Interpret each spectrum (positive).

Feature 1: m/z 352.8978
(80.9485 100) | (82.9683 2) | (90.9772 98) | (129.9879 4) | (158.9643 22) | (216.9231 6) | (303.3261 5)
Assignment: Reads as inorganic or metal-containing ion. Confidence 0.80. Retention 13.1 min.

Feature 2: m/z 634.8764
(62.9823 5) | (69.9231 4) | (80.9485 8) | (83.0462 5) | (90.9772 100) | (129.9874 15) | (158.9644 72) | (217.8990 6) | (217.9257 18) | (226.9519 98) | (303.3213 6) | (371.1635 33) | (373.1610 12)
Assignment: Reads as inorganic or metal-containing ion. Confidence 0.80. Retention 13.1 min.

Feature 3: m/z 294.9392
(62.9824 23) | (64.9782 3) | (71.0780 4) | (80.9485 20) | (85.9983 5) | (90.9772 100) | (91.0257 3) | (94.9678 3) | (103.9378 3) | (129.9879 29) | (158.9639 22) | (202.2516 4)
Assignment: Reads as inorganic or metal-containing ion. Confidence 0.80. Retention 13.1 min.

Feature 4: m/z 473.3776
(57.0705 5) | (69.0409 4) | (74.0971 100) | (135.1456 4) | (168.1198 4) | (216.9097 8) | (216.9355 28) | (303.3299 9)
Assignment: Fragments with one fitting formula: 74.0971 C4H12N+, 57.0705 C4H9+. Formula candidates: C26H53N2O3S+ (score 0.21, explains 42%). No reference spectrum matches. Retention 13.1 min.

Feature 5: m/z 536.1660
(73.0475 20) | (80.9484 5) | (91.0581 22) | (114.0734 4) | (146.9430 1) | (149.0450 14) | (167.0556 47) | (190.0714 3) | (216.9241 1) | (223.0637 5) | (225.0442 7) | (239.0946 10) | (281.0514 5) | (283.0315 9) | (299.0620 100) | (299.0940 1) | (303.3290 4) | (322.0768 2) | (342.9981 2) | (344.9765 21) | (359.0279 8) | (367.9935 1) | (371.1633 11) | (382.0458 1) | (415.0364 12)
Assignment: Reads as siloxane background ion. Confidence 0.95. Retention 13.1 min.

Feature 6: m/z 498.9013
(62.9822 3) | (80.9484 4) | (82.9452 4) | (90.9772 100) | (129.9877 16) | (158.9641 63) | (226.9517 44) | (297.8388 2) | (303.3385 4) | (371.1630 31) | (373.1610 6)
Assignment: Likely salt cluster ion: C7H3O10F6Na6+. Confidence 0.96. Retention 13.2 min.

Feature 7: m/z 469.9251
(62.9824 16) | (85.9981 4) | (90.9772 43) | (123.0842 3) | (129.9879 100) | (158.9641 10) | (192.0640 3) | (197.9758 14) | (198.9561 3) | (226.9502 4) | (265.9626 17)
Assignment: Reads as inorganic or metal-containing ion. Confidence 0.80. Retention 13.2 min.

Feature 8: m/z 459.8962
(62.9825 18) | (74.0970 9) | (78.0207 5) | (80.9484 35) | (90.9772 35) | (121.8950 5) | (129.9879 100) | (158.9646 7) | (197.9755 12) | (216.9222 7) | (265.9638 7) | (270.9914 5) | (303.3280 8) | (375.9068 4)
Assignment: Reads as inorganic or metal-containing ion. Confidence 0.80. Retention 13.2 min.

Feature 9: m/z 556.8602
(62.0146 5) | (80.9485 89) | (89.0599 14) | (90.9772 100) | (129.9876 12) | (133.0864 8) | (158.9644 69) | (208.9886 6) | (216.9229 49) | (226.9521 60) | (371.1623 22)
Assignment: Reads as inorganic or metal-containing ion. Confidence 0.80. Retention 13.2 min.

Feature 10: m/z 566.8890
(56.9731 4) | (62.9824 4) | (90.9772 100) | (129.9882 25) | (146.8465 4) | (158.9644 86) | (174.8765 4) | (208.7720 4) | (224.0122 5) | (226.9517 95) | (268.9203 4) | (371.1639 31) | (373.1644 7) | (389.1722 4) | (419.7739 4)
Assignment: Reads as inorganic or metal-containing ion. Confidence 0.80. Retention 13.2 min.

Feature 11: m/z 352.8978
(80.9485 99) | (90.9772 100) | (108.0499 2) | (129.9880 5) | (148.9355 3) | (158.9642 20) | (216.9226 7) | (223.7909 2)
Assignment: Reads as inorganic or metal-containing ion. Confidence 0.80. Retention 13.2 min.

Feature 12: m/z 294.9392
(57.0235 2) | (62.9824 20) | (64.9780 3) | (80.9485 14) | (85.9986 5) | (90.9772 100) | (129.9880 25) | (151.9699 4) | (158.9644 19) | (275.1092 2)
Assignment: Reads as inorganic or metal-containing ion. Confidence 0.80. Retention 13.2 min.

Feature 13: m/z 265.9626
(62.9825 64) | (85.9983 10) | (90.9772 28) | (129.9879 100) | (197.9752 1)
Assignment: Reads as inorganic or metal-containing ion. Confidence 0.80. Retention 13.2 min.

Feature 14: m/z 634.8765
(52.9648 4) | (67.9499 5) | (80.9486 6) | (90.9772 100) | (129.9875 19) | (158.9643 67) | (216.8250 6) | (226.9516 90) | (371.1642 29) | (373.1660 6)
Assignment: Reads as inorganic or metal-containing ion. Confidence 0.80. Retention 13.2 min.

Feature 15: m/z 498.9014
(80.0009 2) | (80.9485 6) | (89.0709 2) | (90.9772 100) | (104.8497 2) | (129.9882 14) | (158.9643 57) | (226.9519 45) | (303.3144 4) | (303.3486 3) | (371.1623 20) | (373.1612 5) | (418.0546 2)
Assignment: Likely salt cluster ion: C7H3O10F6Na6+. Confidence 0.96. Retention 13.3 min.

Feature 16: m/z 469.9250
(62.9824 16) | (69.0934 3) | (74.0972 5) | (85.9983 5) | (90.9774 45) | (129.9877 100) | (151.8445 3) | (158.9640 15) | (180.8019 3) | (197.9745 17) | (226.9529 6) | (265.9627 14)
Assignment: Reads as inorganic or metal-containing ion. Confidence 0.80. Retention 13.3 min.

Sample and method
Source given for the study: environmental samples
Acquired on: Q Exactive HF
Preparation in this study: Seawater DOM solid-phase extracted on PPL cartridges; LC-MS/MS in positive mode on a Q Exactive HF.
Sample metadata: extract: PPL solid-phase extraction; material: seawater dissolved organic matter; method: LC-MS/MS positive mode, Q Exactive HF; setting: ocean cast 12
Study: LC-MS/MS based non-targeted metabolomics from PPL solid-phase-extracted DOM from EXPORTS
